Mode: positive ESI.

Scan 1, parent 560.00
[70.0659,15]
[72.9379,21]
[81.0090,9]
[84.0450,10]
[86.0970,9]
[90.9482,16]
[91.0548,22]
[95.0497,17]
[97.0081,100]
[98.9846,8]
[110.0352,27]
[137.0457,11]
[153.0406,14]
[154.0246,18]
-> Likely inorganic or metal-containing ion. This scan alone may not settle the call. (p = 0.78). RT = 160 s

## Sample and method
Acquired on: Q Exactive
Material: sewage sludge
Title: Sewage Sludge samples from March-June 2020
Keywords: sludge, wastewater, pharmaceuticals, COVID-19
